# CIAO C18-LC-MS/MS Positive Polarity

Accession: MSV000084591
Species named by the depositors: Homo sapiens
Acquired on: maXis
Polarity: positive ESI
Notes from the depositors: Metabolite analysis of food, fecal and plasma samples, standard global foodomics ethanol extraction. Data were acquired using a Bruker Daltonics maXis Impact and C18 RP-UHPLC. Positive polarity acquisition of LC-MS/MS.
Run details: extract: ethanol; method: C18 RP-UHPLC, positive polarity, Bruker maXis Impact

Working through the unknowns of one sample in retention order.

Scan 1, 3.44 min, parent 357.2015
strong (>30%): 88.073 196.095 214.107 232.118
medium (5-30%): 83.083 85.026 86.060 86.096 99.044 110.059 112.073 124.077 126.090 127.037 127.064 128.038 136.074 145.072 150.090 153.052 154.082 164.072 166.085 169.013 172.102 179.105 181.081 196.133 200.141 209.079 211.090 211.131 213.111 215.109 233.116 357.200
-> By mass alone: 86.096 C5H12N+, 86.060 C4H8NO+.

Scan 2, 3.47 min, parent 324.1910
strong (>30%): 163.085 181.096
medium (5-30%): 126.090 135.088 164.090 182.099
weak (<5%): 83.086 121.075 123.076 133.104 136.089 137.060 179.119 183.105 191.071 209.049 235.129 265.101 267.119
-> Formula candidates: C16H26N3O4+ 0.52. The first would be C16H25N3O4 as [M+H]+. Under C16H26N3O4+: assigned ions: 181.096 C9H13N2O2+, 163.085 C9H11N2O+, 126.090 C7H12NO+, 121.075 C7H9N2+.

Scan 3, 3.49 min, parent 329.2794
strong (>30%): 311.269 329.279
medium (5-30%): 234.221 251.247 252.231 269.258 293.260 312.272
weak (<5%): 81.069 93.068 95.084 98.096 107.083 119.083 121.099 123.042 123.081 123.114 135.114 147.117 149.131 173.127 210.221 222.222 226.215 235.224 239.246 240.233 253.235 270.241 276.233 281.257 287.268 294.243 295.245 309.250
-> The ion is C18H37N2O3+.

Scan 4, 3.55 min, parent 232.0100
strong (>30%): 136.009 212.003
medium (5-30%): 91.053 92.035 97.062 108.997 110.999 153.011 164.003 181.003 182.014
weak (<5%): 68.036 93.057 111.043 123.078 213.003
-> Neutral losses: HF to 212.003.

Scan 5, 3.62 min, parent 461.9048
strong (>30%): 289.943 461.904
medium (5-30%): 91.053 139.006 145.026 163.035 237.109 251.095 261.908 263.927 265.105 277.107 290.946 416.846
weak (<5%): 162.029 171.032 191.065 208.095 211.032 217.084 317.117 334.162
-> Neutral losses: C2H7N to 416.846. By mass alone: 91.053 C7H7+. Commonly read as 91.053 (benzyl or tropylium), though other structures fit.

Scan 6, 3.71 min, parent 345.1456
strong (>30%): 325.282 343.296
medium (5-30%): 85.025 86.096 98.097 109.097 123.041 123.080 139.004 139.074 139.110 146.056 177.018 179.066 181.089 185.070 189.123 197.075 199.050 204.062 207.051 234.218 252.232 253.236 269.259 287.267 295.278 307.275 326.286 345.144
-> By mass alone: 86.096 C5H12N+.

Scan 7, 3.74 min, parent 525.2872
strong (>30%): 525.286 [C22H46NaO12+ (precursor)]
medium (5-30%): 163.085 181.049 181.081 211.092 223.091 237.108 253.145 263.120 267.118 277.101 279.117 279.154 281.136 [C15H21O5+] 283.112 309.128 313.133
weak (<5%): 153.028 207.104 209.077 253.106 [C13H17O5+] 256.045 271.112 271.208 288.166 303.012
-> Tentatively undecaethylene glycol, OCCOCCOCCOCCOCCOCCOCCOCCOCCOCCOCCO (C22H46O12, [M+Na]+). This ion alone may not settle the call. Estimated probability 0.65.

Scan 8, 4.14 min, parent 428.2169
strong (>30%): 303.133
medium (5-30%): 285.124 [C21H17O+ (C2H13N3O4 lost)] 304.136
weak (<5%): 138.055 140.070 209.076 244.119 267.122 270.102 286.124 305.140
-> Ion formula probably C23H30N3O5+. Estimated probability 0.50.

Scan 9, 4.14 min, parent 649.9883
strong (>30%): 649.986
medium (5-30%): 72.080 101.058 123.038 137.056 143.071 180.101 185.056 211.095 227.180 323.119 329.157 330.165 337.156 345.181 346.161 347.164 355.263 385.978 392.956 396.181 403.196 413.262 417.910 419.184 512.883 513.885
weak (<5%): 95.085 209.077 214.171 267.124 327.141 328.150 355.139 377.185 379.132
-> By mass alone: 95.085 C7H11+, 72.080 C4H10N+.

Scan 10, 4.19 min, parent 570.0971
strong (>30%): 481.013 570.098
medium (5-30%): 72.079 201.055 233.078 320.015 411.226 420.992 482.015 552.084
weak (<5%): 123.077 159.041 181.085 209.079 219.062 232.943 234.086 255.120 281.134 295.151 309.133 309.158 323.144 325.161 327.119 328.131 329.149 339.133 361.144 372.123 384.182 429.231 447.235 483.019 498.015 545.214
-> By mass alone: 72.079 C4H10N+.

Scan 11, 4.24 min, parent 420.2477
strong (>30%): 168.102 180.101 [C10H14NO2+] 194.104 [C10H14N2O2+•] 249.159 [C14H21N2O2+ (C8H13NO3 lost)] 277.154 295.164 420.248 [C22H34N3O5+ (precursor)]
medium (5-30%): 83.084 [C6H11+] 108.079 [C7H10N+] 126.090 [C7H12NO+] 132.080 [C9H10N+] 150.090 [C9H12NO+] 169.101 193.095 [C10H13N2O2+] 195.107 197.077 220.131 [C13H18NO2+] 231.147 [C14H19N2O+ (C8H15NO4 lost)] 232.133 235.143 [C13H19N2O2+ (C9H15NO3 lost)] 250.162 251.173 [C14H23N2O2+ (C8H11NO3 lost)] 278.163 293.148 294.154 [C15H22N2O4+•] 296.166 303.168 [C17H23N2O3+ (C5H11NO2 lost)] 321.178 [C17H25N2O4+ (C5H9NO lost)] 374.242 [C21H32N3O3+ (CH2O2 lost)]
weak (<5%): 134.095 166.086 178.086 [C10H12NO2+] 179.088 181.100 251.128 293.185
-> Ion formula probably C22H34N3O5+. Estimated probability 0.75.

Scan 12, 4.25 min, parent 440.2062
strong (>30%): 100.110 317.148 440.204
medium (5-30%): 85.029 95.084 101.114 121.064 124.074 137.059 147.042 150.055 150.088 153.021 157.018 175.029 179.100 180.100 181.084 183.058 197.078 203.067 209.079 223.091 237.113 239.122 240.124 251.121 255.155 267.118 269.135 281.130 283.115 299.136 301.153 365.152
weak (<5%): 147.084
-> By mass alone: 100.110 C6H14N+.

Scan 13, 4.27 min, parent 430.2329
strong (>30%): 138.054 [C7H8NO2+] 245.128 305.148 370.212 430.232 [C23H32N3O5+ (precursor)]
medium (5-30%): 110.059 [C6H8NO+] 139.058 140.069 [C7H10NO2+] 166.085 [C9H12NO2+] 168.101 [C9H14NO2+] 246.130 287.138 [C16H19N2O3+ (C7H13NO2 lost)] 303.133 306.151 371.216
weak (<5%): 126.090 137.058 148.074 150.091 193.093 209.079 229.094 231.108 231.147 233.125 255.124 259.147 291.131 293.183 302.135 304.139 307.154 308.166 343.169 357.181 412.226
-> Ion C23H32N3O5+, likely [M+H]+ of C23H31N3O5; structure open. Estimated probability 0.84.

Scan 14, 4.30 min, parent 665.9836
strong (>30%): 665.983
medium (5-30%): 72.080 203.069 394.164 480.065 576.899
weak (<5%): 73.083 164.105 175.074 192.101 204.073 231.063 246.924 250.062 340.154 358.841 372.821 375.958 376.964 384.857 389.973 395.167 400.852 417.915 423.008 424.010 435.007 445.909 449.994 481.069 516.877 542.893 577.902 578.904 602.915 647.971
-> Neutral losses: H2O to 647.971. By mass alone: 72.080 C4H10N+.

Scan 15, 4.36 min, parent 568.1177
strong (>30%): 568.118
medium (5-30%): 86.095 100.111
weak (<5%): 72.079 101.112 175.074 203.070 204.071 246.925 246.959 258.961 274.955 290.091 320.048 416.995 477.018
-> By mass alone: 100.111 C6H14N+, 86.095 C5H12N+, 72.079 C4H10N+. Commonly read as 86.095 (leucine or isoleucine immonium), though other structures fit.

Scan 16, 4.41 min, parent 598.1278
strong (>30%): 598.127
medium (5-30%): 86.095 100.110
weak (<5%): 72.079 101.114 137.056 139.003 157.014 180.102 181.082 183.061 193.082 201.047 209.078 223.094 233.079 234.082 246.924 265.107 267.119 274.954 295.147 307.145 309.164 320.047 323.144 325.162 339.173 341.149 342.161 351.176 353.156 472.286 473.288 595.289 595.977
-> By mass alone: 100.110 C6H14N+, 86.095 C5H12N+, 72.079 C4H10N+. Commonly read as 86.095 (leucine or isoleucine immonium), though other structures fit.
